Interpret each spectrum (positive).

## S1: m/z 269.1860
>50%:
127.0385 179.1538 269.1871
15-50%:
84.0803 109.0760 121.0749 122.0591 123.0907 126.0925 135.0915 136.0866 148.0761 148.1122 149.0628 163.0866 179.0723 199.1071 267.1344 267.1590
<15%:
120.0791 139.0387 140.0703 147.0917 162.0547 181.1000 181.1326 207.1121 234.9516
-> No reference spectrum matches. No confident formula. Fragments with one fitting formula: 84.0803 C5H10N+. Commonly read as 84.0803 (lysine or pipecolate immonium), though other structures fit. RT 0.7 min.

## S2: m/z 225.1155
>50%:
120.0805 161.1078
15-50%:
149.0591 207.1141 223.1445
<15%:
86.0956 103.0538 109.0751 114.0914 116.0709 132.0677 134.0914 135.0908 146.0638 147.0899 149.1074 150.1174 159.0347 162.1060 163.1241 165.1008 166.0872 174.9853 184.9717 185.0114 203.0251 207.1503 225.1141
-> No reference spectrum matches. No confident formula. Fragments with one fitting formula: 86.0956 C5H12N+. RT 0.8 min.

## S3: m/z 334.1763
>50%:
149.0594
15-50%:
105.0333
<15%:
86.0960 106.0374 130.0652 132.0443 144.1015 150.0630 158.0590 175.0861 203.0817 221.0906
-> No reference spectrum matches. Tentative formulas, best first: C17H24N3O4+, score 0.27. RT 1.0 min.

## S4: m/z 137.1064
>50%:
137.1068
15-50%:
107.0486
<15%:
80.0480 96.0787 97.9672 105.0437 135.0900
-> Ion formula probably C8H13N2+. RT 1.5 min.

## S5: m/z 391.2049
>50%:
230.1387 [C11H20NO4+]
15-50%:
231.1420 282.0253 307.1650 [C16H23N2O4+ (loss of CH8O4)] 355.1833 [C17H27N2O6+ (loss of 2 H2O)]
<15%:
84.0809 [C5H10N+] 86.0962 [C5H12N+] 116.0700 [C5H10NO2+] 120.0785 123.0444 [C7H7O2+] 139.0407 162.0561 [C9H8NO2+] 164.1058 [C10H14NO+] 184.0988 212.1248 223.0919 [C7H15N2O6+] 229.1560 [C11H21N2O3+] 240.1379 [C16H18NO+] 248.1474 [C11H22NO5+] 264.0141 283.0302 297.1399 308.1695 328.1573 331.1639 337.1750 [C17H25N2O5+ (loss of 3 H2O)] 373.1996 [C17H29N2O7+ (loss of H2O)] 389.1972
-> Likely formula C17H30N2O8 ([M+H]+, ion C17H31N2O8+). Likely class: Carboxylic acids and derivatives. A better scan would help confirm this. (p = 0.87). RT 1.6 min.
Candidates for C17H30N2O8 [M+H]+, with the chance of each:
  CC(C)CC(NCC(=O)C(O)C(O)C(O)CO)C(=O)N1CCCC1C(=O)O (in silico) 16%
  not listed 84%

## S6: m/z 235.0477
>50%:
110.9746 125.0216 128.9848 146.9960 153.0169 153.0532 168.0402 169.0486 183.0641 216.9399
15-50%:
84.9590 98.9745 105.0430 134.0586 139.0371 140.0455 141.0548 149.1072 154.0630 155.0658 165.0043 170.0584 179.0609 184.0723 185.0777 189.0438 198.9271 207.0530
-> Probably not a sample metabolite as such: calcium adduct ion, CaC7H15O6+. (p = 0.59). RT 2.1 min.

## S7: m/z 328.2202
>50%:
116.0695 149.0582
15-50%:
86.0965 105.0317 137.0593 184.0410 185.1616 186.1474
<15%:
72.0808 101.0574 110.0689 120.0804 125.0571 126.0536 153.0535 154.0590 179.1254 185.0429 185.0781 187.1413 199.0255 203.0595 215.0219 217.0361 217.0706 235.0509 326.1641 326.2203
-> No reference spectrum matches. No confident formula. Fragments with one fitting formula: 116.0695 C5H10NO2+, 86.0965 C5H12N+, 72.0808 C4H10N+. Commonly read as 86.0965 (leucine or isoleucine immonium), though other structures fit. RT 2.1 min.

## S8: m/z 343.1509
>50%:
105.0329 [C7H5O+] 153.0538 [C8H9O3+] 163.0744 [C10H11O2+] 185.0799 [C9H13O4+]
15-50%:
125.0582 [C7H9O2+] 154.0604
<15%:
86.0971 91.0535 106.0362 110.0360 116.0709 127.0367 137.0577 139.0381 153.0182 164.0723 167.0719 [C9H11O3+] 170.0580 173.0932 181.0490 [C9H9O4+] 184.0975 189.0434 221.0755 231.0915 235.0439 259.0489 341.1102 341.2045
-> [M+H]+ of C20H22O5; probably Di(propylene glycol) dibenzoate, CC(COCC(C)OC(=O)c1ccccc1)OC(=O)c1ccccc1 or a near isomer. (p = 0.83). RT 2.2 min.
Candidates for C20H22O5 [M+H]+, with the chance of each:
  Di(propylene glycol) dibenzoate, CC(COCC(C)OC(=O)c1ccccc1)OC(=O)c1ccccc1 38%
  2-(2-benzoyloxypropoxy)propyl benzoate, CC(COC(=O)c1ccccc1)OCC(C)OC(=O)c1ccccc1 17%
  3-(3-benzoyloxypropoxy)propyl benzoate, O=C(OCCCOCCCOC(=O)c1ccccc1)c1ccccc1 9%
  2-(1-benzoyloxypropan-2-yloxy)propyl benzoate, CC(COC(=O)c1ccccc1)OC(C)COC(=O)c1ccccc1 4%
  not listed 32%

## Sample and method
Source: Homo sapiens
Mass spectrometer: impact
Study design: Untargeted LC-MS/MS metabolomics of human urine and stool samples from people with type 1 diabetes and non-diabetic controls, with normal or overweight status. The design supports comparing disease groups and body-weight groups.
Sample metadata: material: Urine; method: C18 RP-UHPLC, positive mode, Bruker Maxis Impact
Data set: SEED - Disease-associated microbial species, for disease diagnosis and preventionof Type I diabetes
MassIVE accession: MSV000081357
